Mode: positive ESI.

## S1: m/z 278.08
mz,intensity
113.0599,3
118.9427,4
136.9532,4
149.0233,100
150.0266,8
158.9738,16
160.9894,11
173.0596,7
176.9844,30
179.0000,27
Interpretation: Likely metal adduct ion. (p = 0.60). Observed at 7.9 min.

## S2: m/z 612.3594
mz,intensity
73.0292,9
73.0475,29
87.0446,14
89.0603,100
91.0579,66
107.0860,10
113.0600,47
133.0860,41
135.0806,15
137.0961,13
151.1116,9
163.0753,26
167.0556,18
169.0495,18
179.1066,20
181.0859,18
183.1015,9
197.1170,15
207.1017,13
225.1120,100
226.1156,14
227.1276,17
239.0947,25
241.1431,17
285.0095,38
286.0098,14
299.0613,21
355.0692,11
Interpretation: Small ions: 113.0600 C6H9O2+, 107.0860 C8H11+, 89.0603 C4H9O2+, 87.0446 C4H7O2+, 73.0292 C3H5O2+. Observed at 7.9 min.

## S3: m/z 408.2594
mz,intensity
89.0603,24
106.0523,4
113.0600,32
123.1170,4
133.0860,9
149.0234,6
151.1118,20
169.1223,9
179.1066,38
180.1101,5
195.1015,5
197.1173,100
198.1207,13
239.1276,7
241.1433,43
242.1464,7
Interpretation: Small ions: 113.0600 C6H9O2+, 89.0603 C4H9O2+. Observed at 7.9 min.

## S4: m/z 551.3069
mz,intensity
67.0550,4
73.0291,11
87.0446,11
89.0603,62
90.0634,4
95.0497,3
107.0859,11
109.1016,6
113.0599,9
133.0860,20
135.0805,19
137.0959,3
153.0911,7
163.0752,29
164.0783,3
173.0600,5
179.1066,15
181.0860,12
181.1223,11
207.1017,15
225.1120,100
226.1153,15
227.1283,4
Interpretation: Small ions: 113.0599 C6H9O2+, 109.1016 C8H13+, 107.0859 C8H11+, 89.0603 C4H9O2+, 87.0446 C4H7O2+, 73.0291 C3H5O2+. Observed at 7.9 min.

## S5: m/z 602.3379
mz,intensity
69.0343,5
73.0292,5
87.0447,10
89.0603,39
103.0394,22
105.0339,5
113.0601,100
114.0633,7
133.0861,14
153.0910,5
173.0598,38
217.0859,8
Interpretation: Small ions: 113.0601 C6H9O2+, 103.0394 C4H7O3+, 89.0603 C4H9O2+, 87.0447 C4H7O2+, 69.0343 C4H5O+. Observed at 7.9 min.

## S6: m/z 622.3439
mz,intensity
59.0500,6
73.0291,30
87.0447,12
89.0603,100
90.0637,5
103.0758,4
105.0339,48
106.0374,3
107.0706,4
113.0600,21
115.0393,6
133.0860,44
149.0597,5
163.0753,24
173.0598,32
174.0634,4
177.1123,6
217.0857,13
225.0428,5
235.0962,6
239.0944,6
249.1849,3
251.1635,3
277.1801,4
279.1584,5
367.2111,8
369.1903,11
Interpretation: Small ions: 115.0393 C5H7O3+, 113.0600 C6H9O2+, 89.0603 C4H9O2+, 87.0447 C4H7O2+, 73.0291 C3H5O2+, 59.0500 C3H7O+. Observed at 7.9 min.

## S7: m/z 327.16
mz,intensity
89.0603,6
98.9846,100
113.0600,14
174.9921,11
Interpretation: Small ions: 113.0600 C6H9O2+, 89.0603 C4H9O2+. Observed at 8.1 min.

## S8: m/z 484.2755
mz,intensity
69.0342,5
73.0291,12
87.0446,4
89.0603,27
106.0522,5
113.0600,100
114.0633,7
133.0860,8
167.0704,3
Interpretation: Small ions: 113.0600 C6H9O2+, 89.0603 C4H9O2+, 73.0291 C3H5O2+, 69.0342 C4H5O+. Observed at 8.1 min.

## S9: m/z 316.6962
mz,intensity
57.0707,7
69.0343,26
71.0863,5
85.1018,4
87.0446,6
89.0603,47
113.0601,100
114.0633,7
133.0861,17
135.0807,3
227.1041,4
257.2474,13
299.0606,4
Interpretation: Small ions: 113.0601 C6H9O2+, 89.0603 C4H9O2+, 87.0446 C4H7O2+, 71.0863 C5H11+, 69.0343 C4H5O+, 57.0707 C4H9+. Observed at 8.1 min.

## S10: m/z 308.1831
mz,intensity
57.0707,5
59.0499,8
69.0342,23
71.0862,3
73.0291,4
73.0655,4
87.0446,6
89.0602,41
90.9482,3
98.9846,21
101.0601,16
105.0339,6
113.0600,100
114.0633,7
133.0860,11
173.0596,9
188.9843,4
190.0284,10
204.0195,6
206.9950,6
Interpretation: Small ions: 113.0600 C6H9O2+, 101.0601 C5H9O2+, 89.0602 C4H9O2+, 87.0446 C4H7O2+, 69.0342 C4H5O+, 59.0499 C3H7O+. Observed at 8.1 min.

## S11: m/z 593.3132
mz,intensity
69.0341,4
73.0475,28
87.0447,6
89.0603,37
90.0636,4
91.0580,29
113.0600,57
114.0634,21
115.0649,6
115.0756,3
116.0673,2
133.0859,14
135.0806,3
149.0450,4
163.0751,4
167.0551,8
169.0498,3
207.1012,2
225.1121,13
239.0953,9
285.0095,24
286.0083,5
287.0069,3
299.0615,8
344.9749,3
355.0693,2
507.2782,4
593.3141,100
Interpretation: Small ions: 113.0600 C6H9O2+, 89.0603 C4H9O2+, 87.0447 C4H7O2+, 69.0341 C4H5O+. Observed at 7.9 min.

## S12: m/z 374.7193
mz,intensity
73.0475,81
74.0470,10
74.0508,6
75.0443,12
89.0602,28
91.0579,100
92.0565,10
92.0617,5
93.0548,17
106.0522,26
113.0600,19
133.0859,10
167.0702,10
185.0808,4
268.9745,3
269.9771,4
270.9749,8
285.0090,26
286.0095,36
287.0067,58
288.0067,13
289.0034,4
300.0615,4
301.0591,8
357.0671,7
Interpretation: Small ions: 113.0600 C6H9O2+, 93.0548 C3H9O3+, 89.0602 C4H9O2+, 75.0443 C3H7O2+. Observed at 8.1 min.

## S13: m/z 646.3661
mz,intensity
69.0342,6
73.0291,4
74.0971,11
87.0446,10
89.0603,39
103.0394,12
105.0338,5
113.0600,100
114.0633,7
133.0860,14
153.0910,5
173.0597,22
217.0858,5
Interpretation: Small ions: 113.0600 C6H9O2+, 103.0394 C4H7O3+, 89.0603 C4H9O2+, 87.0446 C4H7O2+, 74.0971 C4H12N+, 69.0342 C4H5O+. Observed at 7.9 min.

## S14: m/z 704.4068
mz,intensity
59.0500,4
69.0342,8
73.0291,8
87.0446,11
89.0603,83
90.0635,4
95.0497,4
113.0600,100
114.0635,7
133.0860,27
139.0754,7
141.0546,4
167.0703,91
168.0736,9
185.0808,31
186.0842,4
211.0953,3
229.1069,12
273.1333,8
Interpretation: Small ions: 113.0600 C6H9O2+, 89.0603 C4H9O2+, 87.0446 C4H7O2+, 73.0291 C3H5O2+, 69.0342 C4H5O+. Observed at 7.9 min.

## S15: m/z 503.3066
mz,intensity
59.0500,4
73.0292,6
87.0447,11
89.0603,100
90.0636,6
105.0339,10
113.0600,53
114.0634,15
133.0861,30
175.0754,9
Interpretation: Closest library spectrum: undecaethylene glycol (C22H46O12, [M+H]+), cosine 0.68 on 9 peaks; too weak to name it. Small ions: 113.0600 C6H9O2+, 89.0603 C4H9O2+, 87.0447 C4H7O2+, 73.0292 C3H5O2+. Observed at 8.1 min.

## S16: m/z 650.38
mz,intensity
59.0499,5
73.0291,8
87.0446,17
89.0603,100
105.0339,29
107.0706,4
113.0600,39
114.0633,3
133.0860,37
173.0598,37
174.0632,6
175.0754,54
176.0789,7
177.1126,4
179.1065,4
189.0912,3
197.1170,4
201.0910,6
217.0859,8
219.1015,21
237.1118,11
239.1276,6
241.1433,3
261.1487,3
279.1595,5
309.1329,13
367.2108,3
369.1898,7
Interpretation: Small ions: 113.0600 C6H9O2+, 89.0603 C4H9O2+, 87.0446 C4H7O2+, 73.0291 C3H5O2+. Observed at 7.9 min.

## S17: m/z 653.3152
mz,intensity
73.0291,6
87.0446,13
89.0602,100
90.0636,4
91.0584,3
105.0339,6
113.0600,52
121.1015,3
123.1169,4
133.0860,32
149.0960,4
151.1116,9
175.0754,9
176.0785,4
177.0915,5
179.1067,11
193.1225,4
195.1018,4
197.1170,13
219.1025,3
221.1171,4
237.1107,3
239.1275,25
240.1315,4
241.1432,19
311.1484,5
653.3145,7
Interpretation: Small ions: 113.0600 C6H9O2+, 89.0602 C4H9O2+, 87.0446 C4H7O2+, 73.0291 C3H5O2+. Observed at 8.1 min.

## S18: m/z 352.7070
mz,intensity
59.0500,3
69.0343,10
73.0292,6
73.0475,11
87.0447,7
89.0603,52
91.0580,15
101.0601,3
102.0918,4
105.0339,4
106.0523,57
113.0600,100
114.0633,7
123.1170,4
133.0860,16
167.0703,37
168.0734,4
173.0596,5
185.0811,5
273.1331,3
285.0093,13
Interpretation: Small ions: 113.0600 C6H9O2+, 89.0603 C4H9O2+, 87.0447 C4H7O2+, 73.0292 C3H5O2+, 69.0343 C4H5O+. Observed at 8.0 min.

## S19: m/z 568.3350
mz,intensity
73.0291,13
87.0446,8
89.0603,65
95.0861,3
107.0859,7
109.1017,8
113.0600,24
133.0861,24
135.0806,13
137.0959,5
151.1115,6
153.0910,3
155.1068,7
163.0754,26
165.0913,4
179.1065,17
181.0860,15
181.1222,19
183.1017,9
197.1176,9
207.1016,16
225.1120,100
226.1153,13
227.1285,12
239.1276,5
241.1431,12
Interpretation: Small ions: 113.0600 C6H9O2+, 109.1017 C8H13+, 107.0859 C8H11+, 89.0603 C4H9O2+, 87.0446 C4H7O2+, 73.0291 C3H5O2+. Observed at 8.0 min.

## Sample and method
Sample origin: Theonella swinhoei
MS platform: Q Exactive
Study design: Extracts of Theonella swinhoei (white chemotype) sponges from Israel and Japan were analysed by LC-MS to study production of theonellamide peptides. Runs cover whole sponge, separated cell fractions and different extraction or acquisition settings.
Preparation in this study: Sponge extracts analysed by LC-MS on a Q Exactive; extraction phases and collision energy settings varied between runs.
Data set: Theonella swinhoei (white chemotype)
